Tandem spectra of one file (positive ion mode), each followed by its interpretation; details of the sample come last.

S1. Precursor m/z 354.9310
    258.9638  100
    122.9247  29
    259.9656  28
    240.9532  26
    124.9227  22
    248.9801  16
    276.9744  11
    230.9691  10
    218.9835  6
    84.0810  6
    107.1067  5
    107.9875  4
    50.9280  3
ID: Reads as inorganic or metal-containing ion. RT 0.2 min.

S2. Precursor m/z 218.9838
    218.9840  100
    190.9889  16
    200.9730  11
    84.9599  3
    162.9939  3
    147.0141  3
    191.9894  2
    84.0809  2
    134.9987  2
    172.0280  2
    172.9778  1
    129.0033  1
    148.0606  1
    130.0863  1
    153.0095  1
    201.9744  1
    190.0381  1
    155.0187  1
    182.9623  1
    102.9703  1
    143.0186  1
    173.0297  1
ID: Ion formula probably C7H4N2NaO3S+. The call may need more than this one scan. RT 0.2 min.
Fragment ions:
  134.9987 C4H4N2NaS+ (C3O3 lost)
  162.9939 C5H4N2NaOS+ (C2O2 lost)
  190.9889 C6H4N2NaO2S+ (CO lost)
  218.9840 C7H4N2NaO3S+ (precursor)

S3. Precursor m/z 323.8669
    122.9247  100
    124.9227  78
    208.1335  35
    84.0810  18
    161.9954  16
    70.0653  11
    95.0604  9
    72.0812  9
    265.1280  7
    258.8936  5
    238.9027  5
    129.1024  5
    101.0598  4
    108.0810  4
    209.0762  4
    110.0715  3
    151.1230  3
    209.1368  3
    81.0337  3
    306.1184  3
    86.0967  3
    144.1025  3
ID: Reads as inorganic or metal-containing ion. A better scan would help confirm this. RT 0.2 min.

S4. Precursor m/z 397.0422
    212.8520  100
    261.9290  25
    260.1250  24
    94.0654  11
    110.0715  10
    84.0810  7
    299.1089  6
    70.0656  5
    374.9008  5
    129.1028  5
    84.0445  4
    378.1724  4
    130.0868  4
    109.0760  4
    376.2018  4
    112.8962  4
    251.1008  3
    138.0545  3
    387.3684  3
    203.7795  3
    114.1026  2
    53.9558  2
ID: By mass alone: 94.0654 C6H8N+, 84.0810 C5H10N+, 70.0656 C4H8N+. RT 0.2 min.

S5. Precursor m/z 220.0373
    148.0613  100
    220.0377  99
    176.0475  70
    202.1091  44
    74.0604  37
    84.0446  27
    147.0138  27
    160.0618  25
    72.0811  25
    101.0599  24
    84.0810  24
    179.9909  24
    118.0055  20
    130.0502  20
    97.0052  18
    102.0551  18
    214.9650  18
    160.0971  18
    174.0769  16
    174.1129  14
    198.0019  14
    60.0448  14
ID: Ion formula probably C9H11KNO3+. The call may need more than this one scan. RT 0.3 min.

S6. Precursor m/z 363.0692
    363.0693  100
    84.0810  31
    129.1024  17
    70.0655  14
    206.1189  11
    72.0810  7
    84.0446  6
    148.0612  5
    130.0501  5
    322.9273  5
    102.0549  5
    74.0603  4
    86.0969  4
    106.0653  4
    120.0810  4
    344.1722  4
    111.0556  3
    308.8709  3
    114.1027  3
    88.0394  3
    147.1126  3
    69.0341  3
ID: By mass alone: 147.1126 C6H15N2O2+, 130.0501 C5H8NO3+, 120.0810 C8H10N+, 111.0556 C5H7N2O+, 106.0653 C7H8N+, 102.0549 C4H8NO2+, 88.0394 C3H6NO2+, 86.0969 C5H12N+, 84.0810 C5H10N+, 84.0446 C4H6NO+, 74.0603 C3H8NO+, 72.0810 C4H10N+, 70.0655 C4H8N+, 69.0341 C4H5O+. Often a marker: 84.0810 (lysine or pipecolate immonium), 84.0446 (glutamate or glutamine fragment), 70.0655 (proline immonium); isomers are possible. Formula candidates: C11H16N4O8P+ (score 0.12, explains 81%). RT 0.3 min.

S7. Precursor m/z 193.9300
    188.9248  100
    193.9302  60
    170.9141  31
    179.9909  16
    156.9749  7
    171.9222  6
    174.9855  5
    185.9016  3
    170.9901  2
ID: Reads as inorganic or metal-containing ion. RT 0.3 min.

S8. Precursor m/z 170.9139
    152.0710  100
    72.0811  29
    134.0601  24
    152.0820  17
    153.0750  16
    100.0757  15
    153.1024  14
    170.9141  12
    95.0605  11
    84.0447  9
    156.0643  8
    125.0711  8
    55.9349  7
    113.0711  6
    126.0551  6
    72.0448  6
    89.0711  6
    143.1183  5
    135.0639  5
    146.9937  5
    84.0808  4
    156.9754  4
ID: No annotation. RT 0.3 min.

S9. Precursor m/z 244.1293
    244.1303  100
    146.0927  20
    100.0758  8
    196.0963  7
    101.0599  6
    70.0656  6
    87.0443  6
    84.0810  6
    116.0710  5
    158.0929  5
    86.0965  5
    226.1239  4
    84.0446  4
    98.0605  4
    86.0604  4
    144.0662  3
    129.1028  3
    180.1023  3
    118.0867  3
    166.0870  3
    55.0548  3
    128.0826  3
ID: Likely formula C10H17N3O4 ([M+H]+, ion C10H18N3O4+). RT 0.4 min.
Fragment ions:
  55.0548 C4H7+
  70.0656 C4H8N+
  84.0446 C4H6NO+
  84.0810 C5H10N+
  86.0604 C4H8NO+
  86.0965 C5H12N+
  87.0443 C4H7O2+
  98.0605 C5H8NO+
  100.0758 C5H10NO+
  101.0599 C5H9O2+
  116.0710 C5H10NO2+
  118.0867 C5H12NO2+
  128.0826 C5H10N3O+
  129.1028 C6H13N2O+
  144.0662 C6H10NO3+
  146.0927 C5H12N3O2+ (C5H6O2 lost)
  158.0929 C6H12N3O2+ (C4H6O2 lost)
  166.0870 C9H12NO2+ (CH6N2O2 lost)
  244.1303 C10H18N3O4+ (precursor)

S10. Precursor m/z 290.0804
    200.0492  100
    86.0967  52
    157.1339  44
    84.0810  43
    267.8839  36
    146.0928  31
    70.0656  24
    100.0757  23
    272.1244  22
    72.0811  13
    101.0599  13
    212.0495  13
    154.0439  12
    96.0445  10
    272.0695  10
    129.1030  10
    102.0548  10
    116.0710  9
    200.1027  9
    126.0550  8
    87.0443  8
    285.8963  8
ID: Precursor loses H2O to 272.0695. By mass alone: 129.1030 C6H13N2O+, 116.0710 C5H10NO2+, 102.0548 C4H8NO2+, 87.0443 C4H7O2+, 86.0967 C5H12N+, 84.0810 C5H10N+, 72.0811 C4H10N+, 70.0656 C4H8N+. Often a marker: 86.0967 (leucine or isoleucine immonium), 84.0810 (lysine or pipecolate immonium), 70.0656 (proline immonium); isomers are possible. RT 0.4 min.

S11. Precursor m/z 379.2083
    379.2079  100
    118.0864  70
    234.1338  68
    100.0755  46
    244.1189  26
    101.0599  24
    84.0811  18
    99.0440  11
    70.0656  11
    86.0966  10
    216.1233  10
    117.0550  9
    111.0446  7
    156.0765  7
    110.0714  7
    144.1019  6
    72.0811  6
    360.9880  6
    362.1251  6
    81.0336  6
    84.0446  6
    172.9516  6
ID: Likely formula C16H30N2O8 ([M+H]+, ion C16H31N2O8+). RT 0.5 min.
Fragment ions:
  70.0656 C4H8N+
  72.0811 C4H10N+
  81.0336 C5H5O+
  84.0446 C4H6NO+
  84.0811 C5H10N+
  86.0966 C5H12N+
  99.0440 C5H7O2+
  100.0755 C5H10NO+
  101.0599 C5H9O2+
  111.0446 C6H7O2+
  117.0550 C5H9O3+
  118.0864 C5H12NO2+
  144.1019 C7H14NO2+
  216.1233 C10H18NO4+
  234.1338 C10H20NO5+
  244.1189 C11H18NO5+
  379.2079 C16H31N2O8+ (precursor)

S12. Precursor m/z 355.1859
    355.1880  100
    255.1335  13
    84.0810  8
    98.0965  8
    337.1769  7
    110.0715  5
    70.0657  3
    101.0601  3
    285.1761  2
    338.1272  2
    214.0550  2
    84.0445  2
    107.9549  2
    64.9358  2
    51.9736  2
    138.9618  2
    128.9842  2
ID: Precursor loses H2O to 337.1769. Formula candidates: C17H27N2O6+ (score 0.90, explains 55%). Top candidate: [M+H]+ of C17H26N2O6. Assuming C17H27N2O6+: main product ions: 337.1769 C17H25N2O5+, 255.1335 C12H19N2O4+, 101.0601 C5H9O2+, 98.0965 C6H12N+, 84.0810 C5H10N+, 84.0445 C4H6NO+, 70.0657 C4H8N+. RT 0.5 min.

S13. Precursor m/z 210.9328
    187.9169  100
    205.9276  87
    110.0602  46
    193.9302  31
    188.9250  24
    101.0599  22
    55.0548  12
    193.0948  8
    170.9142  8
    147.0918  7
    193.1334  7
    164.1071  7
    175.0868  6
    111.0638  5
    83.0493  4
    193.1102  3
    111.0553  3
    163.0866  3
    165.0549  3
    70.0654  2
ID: Reads as inorganic or metal-containing ion. RT 0.5 min.

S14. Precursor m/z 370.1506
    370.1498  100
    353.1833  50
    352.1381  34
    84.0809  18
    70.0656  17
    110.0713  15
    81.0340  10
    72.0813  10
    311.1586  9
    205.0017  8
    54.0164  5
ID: By mass alone: 110.0713 C5H8N3+, 84.0809 C5H10N+, 81.0340 C5H5O+, 72.0813 C4H10N+, 70.0656 C4H8N+. Often a marker: 110.0713 (histidine immonium), 84.0809 (lysine or pipecolate immonium), 70.0656 (proline immonium); isomers are possible. RT 0.5 min.

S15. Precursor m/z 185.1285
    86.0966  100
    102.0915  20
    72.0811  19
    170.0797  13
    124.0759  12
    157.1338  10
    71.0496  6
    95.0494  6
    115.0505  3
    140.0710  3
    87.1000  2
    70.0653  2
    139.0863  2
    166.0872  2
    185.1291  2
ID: Likely formula C9H16N2O2 ([M+H]+, ion C9H17N2O2+). Class: Carboxylic acids and derivatives. RT 0.5 min.
Fragment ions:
  71.0496 C4H7O+
  72.0811 C4H10N+
  86.0966 C5H12N+ (C4H5NO2 lost)
  95.0494 C6H7O+ (C3H10N2O lost)
  102.0915 C5H12NO+ (C4H5NO lost)
  124.0759 C7H10NO+ (C2H7NO lost)
  157.1338 C8H17N2O+ (CO lost)
  185.1291 C9H17N2O2+ (precursor)

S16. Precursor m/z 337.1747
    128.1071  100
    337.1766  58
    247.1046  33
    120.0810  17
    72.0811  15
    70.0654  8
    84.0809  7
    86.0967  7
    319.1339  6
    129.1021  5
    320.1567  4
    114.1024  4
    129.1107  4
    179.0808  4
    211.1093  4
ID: By mass alone: 120.0810 C8H10N+, 86.0967 C5H12N+, 84.0809 C5H10N+, 72.0811 C4H10N+, 70.0654 C4H8N+. Often a marker: 120.0810 (phenylalanine immonium); isomers are possible. RT 0.5 min.

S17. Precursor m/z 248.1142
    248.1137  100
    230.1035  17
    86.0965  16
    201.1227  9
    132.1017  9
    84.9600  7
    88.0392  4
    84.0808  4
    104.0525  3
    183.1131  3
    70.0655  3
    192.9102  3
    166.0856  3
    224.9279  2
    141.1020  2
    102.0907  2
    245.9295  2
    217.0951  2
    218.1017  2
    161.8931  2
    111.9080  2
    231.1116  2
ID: Precursor loses H2O to 230.1035. By mass alone: 88.0392 C3H6NO2+, 86.0965 C5H12N+, 84.0808 C5H10N+, 70.0655 C4H8N+. Often a marker: 86.0965 (leucine or isoleucine immonium), 84.0808 (lysine or pipecolate immonium), 70.0655 (proline immonium); isomers are possible. RT 0.7 min.

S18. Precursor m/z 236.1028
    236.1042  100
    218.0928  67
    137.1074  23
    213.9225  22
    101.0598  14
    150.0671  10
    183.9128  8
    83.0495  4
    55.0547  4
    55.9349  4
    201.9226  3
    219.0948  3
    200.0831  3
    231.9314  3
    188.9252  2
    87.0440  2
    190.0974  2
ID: Likely formula C11H13N3O3 ([M+H]+, ion C11H14N3O3+). RT 0.7 min.
Fragment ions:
  55.0547 C4H7+
  83.0495 C5H7O+
  101.0598 C5H9O2+
  137.1074 C8H13N2+ (C3HNO3 lost)
  150.0671 C7H8N3O+ (C4H6O2 lost)
  218.0928 C11H12N3O2+ (H2O lost)
  236.1042 C11H14N3O3+ (precursor)
Structure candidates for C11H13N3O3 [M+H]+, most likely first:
  4-[(2-oxo-1,3-dihydrobenzimidazol-5-yl)amino]butanoic acid, O=C(O)CCCNc1ccc2[nH]c(=O)[nH]c2c1 37%
  other 63%

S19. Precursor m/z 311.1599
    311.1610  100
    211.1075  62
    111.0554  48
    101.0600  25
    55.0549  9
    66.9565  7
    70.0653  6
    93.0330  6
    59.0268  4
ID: Formula candidates: C15H23N2O5+ (score 0.76, explains 86%). Top candidate: [M+H]+ of C15H22N2O5. Assuming C15H23N2O5+: fragment formulas: 211.1075 C10H15N2O3+, 111.0554 C5H7N2O+, 101.0600 C5H9O2+, 93.0330 C6H5O+, 70.0653 C4H8N+, 55.0549 C4H7+. RT 1.0 min.

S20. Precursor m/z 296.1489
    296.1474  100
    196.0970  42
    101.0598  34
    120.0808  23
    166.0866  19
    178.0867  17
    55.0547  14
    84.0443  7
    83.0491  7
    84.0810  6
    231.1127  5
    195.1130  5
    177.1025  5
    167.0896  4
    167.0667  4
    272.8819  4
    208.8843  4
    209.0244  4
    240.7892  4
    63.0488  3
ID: Formula candidates: C15H22NO5+ (score 0.67, explains 65%). Assuming C15H22NO5+: assigned ions: 196.0970 C10H14NO3+, 178.0867 C10H12NO2+, 166.0866 C9H12NO2+, 120.0808 C8H10N+, 101.0598 C5H9O2+, 84.0810 C5H10N+, 84.0443 C4H6NO+, 83.0491 C5H7O+, 55.0547 C4H7+. RT 1.1 min.

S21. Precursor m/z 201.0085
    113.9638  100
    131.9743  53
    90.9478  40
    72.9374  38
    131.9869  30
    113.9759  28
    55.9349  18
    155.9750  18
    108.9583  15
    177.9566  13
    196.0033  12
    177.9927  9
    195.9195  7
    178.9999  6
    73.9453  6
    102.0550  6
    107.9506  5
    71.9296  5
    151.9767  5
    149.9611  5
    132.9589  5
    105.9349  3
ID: Reads as inorganic or metal-containing ion. RT 1.1 min.

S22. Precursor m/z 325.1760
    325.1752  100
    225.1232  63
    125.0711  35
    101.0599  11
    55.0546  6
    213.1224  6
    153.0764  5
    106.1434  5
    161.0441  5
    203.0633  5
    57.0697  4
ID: Formula candidates: C16H25N2O5+ (score 0.73, explains 87%). Top candidate: [M+H]+ of C16H24N2O5. Assuming C16H25N2O5+: fragment formulas: 225.1232 C11H17N2O3+, 213.1224 C10H17N2O3+, 161.0441 C6H9O5+, 153.0764 C5H13O5+, 125.0711 C6H9N2O+, 101.0599 C5H9O2+, 57.0697 C4H9+, 55.0546 C4H7+. RT 1.2 min.

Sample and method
Sample origin: Homo sapiens
Instrument: Q Exactive
Material: feces
Method: C18 RP-UHPLC Q Exactive positive
Title: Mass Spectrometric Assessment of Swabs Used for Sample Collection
Keywords: Swab, metabolomics, GNPS, feces
